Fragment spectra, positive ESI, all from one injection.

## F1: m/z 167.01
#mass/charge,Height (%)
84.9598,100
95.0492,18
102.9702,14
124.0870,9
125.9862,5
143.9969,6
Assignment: Likely inorganic or metal-containing ion. Observed at 587 s.

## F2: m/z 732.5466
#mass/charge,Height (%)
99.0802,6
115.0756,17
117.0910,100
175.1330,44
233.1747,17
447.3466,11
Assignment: Fragments with one fitting formula: 117.0910 C6H13O2+, 115.0756 C6H11O2+, 99.0802 C6H11O+. Observed at 589 s.

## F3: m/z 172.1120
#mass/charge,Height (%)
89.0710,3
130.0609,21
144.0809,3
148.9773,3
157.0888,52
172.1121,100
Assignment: Fragments with one fitting formula: 144.0809 C10H10N+. Observed at 590 s.

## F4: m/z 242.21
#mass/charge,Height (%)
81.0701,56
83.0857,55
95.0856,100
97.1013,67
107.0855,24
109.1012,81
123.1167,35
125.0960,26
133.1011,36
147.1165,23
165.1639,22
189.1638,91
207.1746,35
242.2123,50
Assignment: Fragments with one fitting formula: 165.1639 C12H21+, 125.0960 C8H13O+, 123.1167 C9H15+, 109.1012 C8H13+, 97.1013 C7H13+, 95.0856 C7H11+, 83.0857 C6H11+, 81.0701 C6H9+. Observed at 591 s.

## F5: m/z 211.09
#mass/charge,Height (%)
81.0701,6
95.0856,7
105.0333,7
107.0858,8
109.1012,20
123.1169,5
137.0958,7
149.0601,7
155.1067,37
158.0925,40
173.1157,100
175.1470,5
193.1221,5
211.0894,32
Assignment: Fragments with one fitting formula: 109.1012 C8H13+, 107.0858 C8H11+, 95.0856 C7H11+, 81.0701 C6H9+. Observed at 591 s.

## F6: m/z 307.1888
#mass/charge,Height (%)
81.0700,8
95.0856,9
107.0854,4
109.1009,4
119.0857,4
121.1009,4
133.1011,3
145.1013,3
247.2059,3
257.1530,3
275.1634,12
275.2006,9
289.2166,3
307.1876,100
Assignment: Fragments with one fitting formula: 145.1013 C11H13+, 133.1011 C10H13+, 121.1009 C9H13+, 119.0857 C9H11+, 109.1009 C8H13+, 107.0854 C8H11+, 95.0856 C7H11+, 81.0700 C6H9+. Observed at 592 s.

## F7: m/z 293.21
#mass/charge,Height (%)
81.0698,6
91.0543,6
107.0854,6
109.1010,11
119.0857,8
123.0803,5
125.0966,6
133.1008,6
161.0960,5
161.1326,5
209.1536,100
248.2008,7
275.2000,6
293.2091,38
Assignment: Fragments with one fitting formula: 161.1326 C12H17+, 133.1008 C10H13+, 125.0966 C8H13O+, 123.0803 C8H11O+, 119.0857 C9H11+, 109.1010 C8H13+, 107.0854 C8H11+, 91.0543 C7H7+, 81.0698 C6H9+. Observed at 592 s.

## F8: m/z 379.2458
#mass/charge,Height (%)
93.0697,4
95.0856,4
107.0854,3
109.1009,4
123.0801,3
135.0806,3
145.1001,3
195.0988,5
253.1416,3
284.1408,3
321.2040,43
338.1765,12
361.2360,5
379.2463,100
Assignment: Fragments with one fitting formula: 135.0806 C9H11O+, 109.1009 C8H13+, 107.0854 C8H11+, 95.0856 C7H11+, 93.0697 C7H9+. Observed at 595 s.

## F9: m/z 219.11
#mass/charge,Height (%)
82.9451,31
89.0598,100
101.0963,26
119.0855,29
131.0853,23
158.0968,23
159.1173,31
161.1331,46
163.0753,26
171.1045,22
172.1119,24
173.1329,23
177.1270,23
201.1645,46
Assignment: Fragments with one fitting formula: 173.1329 C13H17+, 159.1173 C12H15+, 119.0855 C9H11+, 101.0963 C6H13O+, 89.0598 C4H9O2+. Commonly read as 89.0598 (polyethylene glycol unit), though other structures fit. Observed at 595 s.

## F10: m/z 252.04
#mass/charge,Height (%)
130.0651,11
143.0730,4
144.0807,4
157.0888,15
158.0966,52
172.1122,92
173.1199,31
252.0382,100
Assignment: Unknown. Observed at 595 s.

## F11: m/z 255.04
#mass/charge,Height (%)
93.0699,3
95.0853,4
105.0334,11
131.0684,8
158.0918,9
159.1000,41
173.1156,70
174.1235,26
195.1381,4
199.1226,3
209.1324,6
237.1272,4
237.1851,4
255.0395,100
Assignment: Fragments with one fitting formula: 95.0853 C7H11+. Observed at 596 s.

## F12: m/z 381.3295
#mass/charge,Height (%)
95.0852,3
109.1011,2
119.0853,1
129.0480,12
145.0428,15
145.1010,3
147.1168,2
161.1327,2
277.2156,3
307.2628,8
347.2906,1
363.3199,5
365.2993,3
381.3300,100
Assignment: Fragments with one fitting formula: 161.1327 C12H17+, 147.1168 C11H15+, 145.1010 C11H13+, 119.0853 C9H11+, 109.1011 C8H13+, 95.0852 C7H11+. Observed at 597 s.

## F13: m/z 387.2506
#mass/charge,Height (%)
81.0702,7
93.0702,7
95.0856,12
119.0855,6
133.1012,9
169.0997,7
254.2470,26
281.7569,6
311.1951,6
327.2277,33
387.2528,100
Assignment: Fragments with one fitting formula: 133.1012 C10H13+, 119.0855 C9H11+, 95.0856 C7H11+, 93.0702 C7H9+, 81.0702 C6H9+. Observed at 597 s.

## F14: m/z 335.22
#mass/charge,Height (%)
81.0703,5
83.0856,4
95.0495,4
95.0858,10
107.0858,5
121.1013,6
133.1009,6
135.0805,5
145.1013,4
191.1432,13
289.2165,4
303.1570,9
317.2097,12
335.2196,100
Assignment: Fragments with one fitting formula: 145.1013 C11H13+, 135.0805 C9H11O+, 133.1009 C10H13+, 121.1013 C9H13+, 107.0858 C8H11+, 95.0858 C7H11+, 95.0495 C6H7O+, 83.0856 C6H11+, 81.0703 C6H9+. Observed at 599 s.

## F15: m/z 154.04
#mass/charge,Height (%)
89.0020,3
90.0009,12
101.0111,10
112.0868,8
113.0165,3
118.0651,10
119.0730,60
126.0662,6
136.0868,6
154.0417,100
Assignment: Fragments with one fitting formula: 118.0651 C8H8N+. Observed at 600 s.

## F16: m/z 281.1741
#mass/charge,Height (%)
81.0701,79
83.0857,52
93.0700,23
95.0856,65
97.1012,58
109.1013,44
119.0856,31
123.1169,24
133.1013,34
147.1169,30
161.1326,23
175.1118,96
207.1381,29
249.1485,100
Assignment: Fragments with one fitting formula: 161.1326 C12H17+, 147.1169 C11H15+, 133.1013 C10H13+, 123.1169 C9H15+, 119.0856 C9H11+, 109.1013 C8H13+, 97.1012 C7H13+, 95.0856 C7H11+, 93.0700 C7H9+, 83.0857 C6H11+, 81.0701 C6H9+. Observed at 601 s.

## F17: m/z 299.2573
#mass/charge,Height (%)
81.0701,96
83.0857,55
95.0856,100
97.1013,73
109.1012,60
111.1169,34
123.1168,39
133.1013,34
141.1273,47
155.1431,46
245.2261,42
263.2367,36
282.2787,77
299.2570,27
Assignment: Fragments with one fitting formula: 155.1431 C10H19O+, 141.1273 C9H17O+, 123.1168 C9H15+, 111.1169 C8H15+, 109.1012 C8H13+, 97.1013 C7H13+, 95.0856 C7H11+, 83.0857 C6H11+, 81.0701 C6H9+. Observed at 602 s.

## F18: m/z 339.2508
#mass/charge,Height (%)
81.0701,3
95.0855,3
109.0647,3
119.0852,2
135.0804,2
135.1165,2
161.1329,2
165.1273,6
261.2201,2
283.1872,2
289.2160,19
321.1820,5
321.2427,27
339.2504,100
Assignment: Fragments with one fitting formula: 135.1165 C10H15+, 135.0804 C9H11O+, 119.0852 C9H11+, 109.0647 C7H9O+, 95.0855 C7H11+, 81.0701 C6H9+. Observed at 603 s.

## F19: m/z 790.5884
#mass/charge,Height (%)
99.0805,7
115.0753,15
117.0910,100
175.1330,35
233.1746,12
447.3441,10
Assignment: Fragments with one fitting formula: 117.0910 C6H13O2+, 115.0753 C6H11O2+, 99.0805 C6H11O+. Observed at 603 s.

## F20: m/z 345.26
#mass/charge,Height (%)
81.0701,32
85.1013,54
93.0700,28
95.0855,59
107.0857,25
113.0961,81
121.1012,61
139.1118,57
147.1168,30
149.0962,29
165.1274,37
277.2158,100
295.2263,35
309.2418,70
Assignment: Fragments with one fitting formula: 147.1168 C11H15+, 139.1118 C9H15O+, 121.1012 C9H13+, 113.0961 C7H13O+, 107.0857 C8H11+, 95.0855 C7H11+, 93.0700 C7H9+, 85.1013 C6H13+, 81.0701 C6H9+. Observed at 605 s.

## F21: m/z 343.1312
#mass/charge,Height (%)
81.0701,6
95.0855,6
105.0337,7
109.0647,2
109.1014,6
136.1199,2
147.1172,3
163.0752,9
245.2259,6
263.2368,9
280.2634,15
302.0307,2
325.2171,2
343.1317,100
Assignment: Fragments with one fitting formula: 147.1172 C11H15+, 109.1014 C8H13+, 109.0647 C7H9O+, 95.0855 C7H11+, 81.0701 C6H9+. Observed at 609 s.

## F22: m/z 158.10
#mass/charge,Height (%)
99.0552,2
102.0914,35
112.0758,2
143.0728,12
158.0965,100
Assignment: Unknown. Observed at 609 s.

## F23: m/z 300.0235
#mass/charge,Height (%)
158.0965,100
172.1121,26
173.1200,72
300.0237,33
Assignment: Unassigned. Observed at 610 s.

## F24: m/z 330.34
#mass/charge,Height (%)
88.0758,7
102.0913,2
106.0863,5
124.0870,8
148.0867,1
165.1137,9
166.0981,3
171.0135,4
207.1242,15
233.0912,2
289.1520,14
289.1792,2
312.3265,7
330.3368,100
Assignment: Fragments with one fitting formula: 124.0870 C6H10N3+, 106.0863 C4H12NO2+, 102.0913 C5H12NO+, 88.0758 C4H10NO+. Observed at 610 s.

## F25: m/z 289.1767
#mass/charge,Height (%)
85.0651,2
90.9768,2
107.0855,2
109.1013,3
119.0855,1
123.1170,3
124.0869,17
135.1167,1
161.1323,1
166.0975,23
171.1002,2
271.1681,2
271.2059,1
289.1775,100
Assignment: Fragments with one fitting formula: 166.0975 C8H12N3O+, 161.1323 C12H17+, 135.1167 C10H15+, 124.0869 C6H10N3+, 123.1170 C9H15+, 119.0855 C9H11+, 109.1013 C8H13+, 107.0855 C8H11+, 85.0651 C5H9O+. Observed at 611 s.

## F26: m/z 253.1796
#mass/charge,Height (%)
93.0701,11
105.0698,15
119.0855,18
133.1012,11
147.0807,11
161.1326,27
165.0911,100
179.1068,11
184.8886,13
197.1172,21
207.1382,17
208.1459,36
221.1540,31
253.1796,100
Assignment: Fragments with one fitting formula: 161.1326 C12H17+, 133.1012 C10H13+, 119.0855 C9H11+, 105.0698 C8H9+, 93.0701 C7H9+. Observed at 613 s.

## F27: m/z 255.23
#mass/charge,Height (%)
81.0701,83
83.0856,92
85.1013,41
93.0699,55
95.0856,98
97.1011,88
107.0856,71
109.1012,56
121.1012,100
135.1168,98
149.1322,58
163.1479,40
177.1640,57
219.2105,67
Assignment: Fragments with one fitting formula: 109.1012 C8H13+, 97.1011 C7H13+, 95.0856 C7H11+, 85.1013 C6H13+, 83.0856 C6H11+. Observed at 613 s.

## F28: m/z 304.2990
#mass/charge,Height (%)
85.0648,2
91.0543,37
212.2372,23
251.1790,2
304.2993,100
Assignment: Fragments with one fitting formula: 91.0543 C7H7+, 85.0648 C5H9O+. Commonly read as 91.0543 (benzyl or tropylium), though other structures fit. Observed at 614 s.

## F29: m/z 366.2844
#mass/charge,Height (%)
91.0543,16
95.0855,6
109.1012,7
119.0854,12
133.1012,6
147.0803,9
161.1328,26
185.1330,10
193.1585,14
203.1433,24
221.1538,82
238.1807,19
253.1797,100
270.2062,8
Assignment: Fragments with one fitting formula: 161.1328 C12H17+, 133.1012 C10H13+, 119.0854 C9H11+, 109.1012 C8H13+, 95.0855 C7H11+, 91.0543 C7H7+. Commonly read as 91.0543 (benzyl or tropylium), though other structures fit. Observed at 615 s.

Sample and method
Source given for the study: environmental samples
Mass spectrometer: Q Exactive
This injection: setting: coral reef; extract: PPL solid phase extraction; material: coral reef seawater dissolved organic matter
Data set: Coral Reef DOM - HRAMP
